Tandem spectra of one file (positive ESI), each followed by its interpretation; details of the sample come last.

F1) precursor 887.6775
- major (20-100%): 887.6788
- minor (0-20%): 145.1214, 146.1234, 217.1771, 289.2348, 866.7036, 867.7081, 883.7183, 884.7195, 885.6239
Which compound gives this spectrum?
Best ion formula, uncertain: C48H96NaO12+. This ion alone may not settle the call. Retention time: 529 s.

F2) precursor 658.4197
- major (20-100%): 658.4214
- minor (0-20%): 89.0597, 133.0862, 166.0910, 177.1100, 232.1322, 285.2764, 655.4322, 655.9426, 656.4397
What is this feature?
Low-mass fragments fit 133.0862 C6H13O3+, 89.0597 C4H9O2+. No formula scored well. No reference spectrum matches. Retention time: 410 s.

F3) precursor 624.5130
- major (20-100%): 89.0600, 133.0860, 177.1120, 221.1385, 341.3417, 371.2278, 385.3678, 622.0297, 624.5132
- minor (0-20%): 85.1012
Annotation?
Low-mass fragments fit 133.0860 C6H13O3+, 89.0600 C4H9O2+, 85.1012 C6H13+. No formula scored well. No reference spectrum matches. Retention time: 497 s.

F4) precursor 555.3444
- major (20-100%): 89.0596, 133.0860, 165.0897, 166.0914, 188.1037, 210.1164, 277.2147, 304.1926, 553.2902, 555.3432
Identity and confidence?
Low-mass fragments fit 133.0860 C6H13O3+, 89.0596 C4H9O2+. No formula scored well. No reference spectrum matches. Retention time: 349 s.

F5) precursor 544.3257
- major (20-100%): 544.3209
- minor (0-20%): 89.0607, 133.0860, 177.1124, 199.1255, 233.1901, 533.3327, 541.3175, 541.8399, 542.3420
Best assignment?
Low-mass fragments fit 133.0860 C6H13O3+. No formula scored well. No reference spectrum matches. Retention time: 349 s.

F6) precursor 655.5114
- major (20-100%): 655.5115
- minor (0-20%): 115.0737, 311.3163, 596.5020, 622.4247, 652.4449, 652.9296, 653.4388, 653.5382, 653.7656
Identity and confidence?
No formula scored well. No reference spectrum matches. Retention time: 557 s.

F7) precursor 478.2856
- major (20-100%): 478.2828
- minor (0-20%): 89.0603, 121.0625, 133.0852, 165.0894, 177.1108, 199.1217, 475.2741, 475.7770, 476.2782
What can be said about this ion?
Low-mass fragments fit 89.0603 C4H9O2+. No formula scored well. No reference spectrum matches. Retention time: 350 s.

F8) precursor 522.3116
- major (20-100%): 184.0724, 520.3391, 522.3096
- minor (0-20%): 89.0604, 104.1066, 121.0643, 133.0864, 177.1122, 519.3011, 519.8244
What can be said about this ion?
Low-mass fragments fit 133.0864 C6H13O3+, 104.1066 C5H14NO+. No formula scored well. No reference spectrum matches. Retention time: 350 s.

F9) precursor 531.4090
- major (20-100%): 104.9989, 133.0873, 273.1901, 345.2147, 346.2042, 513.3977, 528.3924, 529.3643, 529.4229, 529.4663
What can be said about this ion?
Mass differences fit H2O to 513.3977. No formula scored well. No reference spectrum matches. Retention time: 538 s.

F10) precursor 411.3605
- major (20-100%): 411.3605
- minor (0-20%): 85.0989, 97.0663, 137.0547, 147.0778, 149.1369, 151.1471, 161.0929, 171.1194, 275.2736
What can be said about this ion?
Best ion formula, uncertain: C29H47O+. A better scan would help confirm this. Retention time: 569 s.

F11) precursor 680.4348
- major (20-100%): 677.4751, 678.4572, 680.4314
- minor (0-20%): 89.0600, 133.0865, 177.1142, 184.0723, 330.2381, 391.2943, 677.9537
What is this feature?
Low-mass fragments fit 89.0600 C4H9O2+. No formula scored well. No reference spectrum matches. Retention time: 408 s.

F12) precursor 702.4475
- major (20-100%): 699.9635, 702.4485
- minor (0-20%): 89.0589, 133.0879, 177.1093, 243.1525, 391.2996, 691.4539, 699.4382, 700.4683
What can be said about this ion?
Low-mass fragments fit 89.0589 C4H9O2+. No formula scored well. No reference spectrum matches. Retention time: 408 s.

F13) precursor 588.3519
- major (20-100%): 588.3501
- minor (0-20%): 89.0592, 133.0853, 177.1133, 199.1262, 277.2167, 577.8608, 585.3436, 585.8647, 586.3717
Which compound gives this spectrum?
Low-mass fragments fit 89.0592 C4H9O2+. No formula scored well. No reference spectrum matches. Retention time: 349 s.

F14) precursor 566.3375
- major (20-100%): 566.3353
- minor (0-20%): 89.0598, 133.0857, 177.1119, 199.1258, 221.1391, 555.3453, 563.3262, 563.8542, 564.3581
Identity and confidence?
Low-mass fragments fit 133.0857 C6H13O3+, 89.0598 C4H9O2+. No formula scored well. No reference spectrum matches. Retention time: 349 s.

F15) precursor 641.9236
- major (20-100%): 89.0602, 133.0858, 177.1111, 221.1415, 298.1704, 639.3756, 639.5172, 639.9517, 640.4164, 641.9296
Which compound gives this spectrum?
Low-mass fragments fit 133.0858 C6H13O3+, 89.0602 C4H9O2+. No formula scored well. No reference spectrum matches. Retention time: 359 s.

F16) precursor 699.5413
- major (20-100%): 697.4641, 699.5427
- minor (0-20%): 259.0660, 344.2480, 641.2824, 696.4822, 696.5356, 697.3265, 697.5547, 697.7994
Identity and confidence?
No formula scored well. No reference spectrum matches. Retention time: 553 s.

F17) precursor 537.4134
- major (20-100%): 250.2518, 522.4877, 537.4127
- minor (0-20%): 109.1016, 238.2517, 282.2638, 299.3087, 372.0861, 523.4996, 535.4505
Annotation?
Low-mass fragments fit 109.1016 C8H13+. No formula scored well. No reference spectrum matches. Retention time: 545 s.

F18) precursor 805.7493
- major (20-100%): 151.0962 [C6H15O4+], 403.3787 [C24H51O4+], 404.3806
- minor (0-20%): 89.0598, 133.0849, 381.3330, 405.3861
What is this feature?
Best ion formula, uncertain: C48H101O8+. This ion alone may not settle the call. Retention time: 505 s.

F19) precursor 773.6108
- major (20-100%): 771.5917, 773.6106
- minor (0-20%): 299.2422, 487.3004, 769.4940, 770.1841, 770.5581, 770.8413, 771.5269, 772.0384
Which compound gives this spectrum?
No formula scored well. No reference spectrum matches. Retention time: 577 s.

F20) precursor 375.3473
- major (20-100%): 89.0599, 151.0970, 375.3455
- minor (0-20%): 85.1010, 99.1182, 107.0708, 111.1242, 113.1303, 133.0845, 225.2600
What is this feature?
Low-mass fragments fit 107.0708 C4H11O3+, 89.0599 C4H9O2+, 85.1010 C6H13+. No formula scored well. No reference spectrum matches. Retention time: 470 s.

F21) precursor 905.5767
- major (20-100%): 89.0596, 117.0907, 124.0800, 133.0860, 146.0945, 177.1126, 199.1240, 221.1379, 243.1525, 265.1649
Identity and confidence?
Low-mass fragments fit 133.0860 C6H13O3+, 117.0907 C6H13O2+, 89.0596 C4H9O2+. No formula scored well. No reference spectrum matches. Retention time: 436 s.

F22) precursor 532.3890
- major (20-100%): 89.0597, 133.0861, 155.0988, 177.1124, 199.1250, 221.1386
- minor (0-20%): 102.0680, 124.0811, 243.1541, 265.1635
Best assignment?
Low-mass fragments fit 133.0861 C6H13O3+, 89.0597 C4H9O2+. No formula scored well. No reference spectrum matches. Retention time: 484 s.

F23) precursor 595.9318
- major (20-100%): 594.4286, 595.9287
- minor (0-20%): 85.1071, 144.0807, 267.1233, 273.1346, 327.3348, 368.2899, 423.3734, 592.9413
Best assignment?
Low-mass fragments fit 144.0807 C10H10N+. No formula scored well. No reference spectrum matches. Retention time: 595 s.

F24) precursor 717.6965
- major (20-100%): 107.0703 [C4H11O3+], 359.3518 [C22H47O3+], 360.3552
- minor (0-20%): 89.0599
What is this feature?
C44H93O6+; most likely C22H46O3 as [2M+H]+. No structure assigned. This ion alone may not settle the call. Retention time: 506 s.

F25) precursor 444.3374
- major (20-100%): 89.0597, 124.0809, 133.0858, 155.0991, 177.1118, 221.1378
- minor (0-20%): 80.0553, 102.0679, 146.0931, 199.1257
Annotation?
Low-mass fragments fit 133.0858 C6H13O3+, 89.0597 C4H9O2+. No formula scored well. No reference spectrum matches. Retention time: 489 s.

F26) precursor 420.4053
- major (20-100%): 89.0599, 151.0965 [C6H15O4+], 403.3783 [C24H51O4+ (loss of NH3)], 404.3813
- minor (0-20%): 107.0704 [C4H11O3+], 133.0857, 152.1003, 253.2888
Annotation?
[M+NH4]+ of C24H50O4; a weak lead is 2-[2-(2-octadecoxyethoxy)ethoxy]ethanol, CCCCCCCCCCCCCCCCCCOCCOCCOCCO or something close to it. Retention time: 505 s.
Structure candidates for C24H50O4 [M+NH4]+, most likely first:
  2-[2-(2-octadecoxyethoxy)ethoxy]ethanol, CCCCCCCCCCCCCCCCCCOCCOCCOCCO (51%)
  CC(C)CCCCCCCCCCCCCCCOCCOCCOCCO (in silico) (3%)
  not listed (46%)

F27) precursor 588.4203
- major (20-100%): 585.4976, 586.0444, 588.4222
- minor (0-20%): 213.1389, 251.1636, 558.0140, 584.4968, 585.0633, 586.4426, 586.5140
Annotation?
No formula scored well. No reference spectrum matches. Retention time: 583 s.

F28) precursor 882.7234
- major (20-100%): 145.1225 [C8H17O2+], 289.2386 [C19H31NO+•], 882.7265 [C48H100NO12+ precursor]
- minor (0-20%): 217.1778, 290.2360, 361.2913, 433.3575, 505.4108 [C28H57O7+], 865.6963 [C48H97O12+ (loss of NH3)], 881.0961
Which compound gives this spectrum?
Best ion formula, uncertain: C48H100NO12+. This ion alone may not settle the call. Retention time: 528 s.

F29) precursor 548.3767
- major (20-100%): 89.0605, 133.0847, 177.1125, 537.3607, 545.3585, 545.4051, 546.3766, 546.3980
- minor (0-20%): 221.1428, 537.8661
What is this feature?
No formula scored well. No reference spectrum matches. Retention time: 413 s.

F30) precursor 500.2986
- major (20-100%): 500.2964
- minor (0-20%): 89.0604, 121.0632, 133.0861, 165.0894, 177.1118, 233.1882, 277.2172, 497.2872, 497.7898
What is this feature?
Low-mass fragments fit 133.0861 C6H13O3+. No formula scored well. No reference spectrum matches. Retention time: 350 s.

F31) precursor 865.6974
- major (20-100%): 145.1217 [C8H17O2+]
- minor (0-20%): 146.1253, 217.1800 [C12H25O3+], 289.2385, 361.2986
What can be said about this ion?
Best ion formula, uncertain: C48H97O12+. Retention time: 530 s.

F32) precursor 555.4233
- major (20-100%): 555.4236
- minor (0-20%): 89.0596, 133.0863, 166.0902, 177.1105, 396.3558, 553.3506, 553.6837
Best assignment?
Low-mass fragments fit 133.0863 C6H13O3+, 89.0596 C4H9O2+. No formula scored well. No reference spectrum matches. Retention time: 472 s.

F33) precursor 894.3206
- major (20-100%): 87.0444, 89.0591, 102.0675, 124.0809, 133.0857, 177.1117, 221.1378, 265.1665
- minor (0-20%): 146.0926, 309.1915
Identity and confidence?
Low-mass fragments fit 133.0857 C6H13O3+, 89.0591 C4H9O2+, 87.0444 C4H7O2+. No formula scored well. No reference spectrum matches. Retention time: 436 s.

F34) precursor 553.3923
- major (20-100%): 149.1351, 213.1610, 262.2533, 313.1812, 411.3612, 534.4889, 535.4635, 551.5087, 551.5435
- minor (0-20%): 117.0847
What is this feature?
No formula scored well. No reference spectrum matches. Retention time: 539 s.

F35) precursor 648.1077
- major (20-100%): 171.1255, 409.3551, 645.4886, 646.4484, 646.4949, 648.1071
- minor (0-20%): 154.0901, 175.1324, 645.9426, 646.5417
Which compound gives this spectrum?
No formula scored well. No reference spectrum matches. Retention time: 560 s.
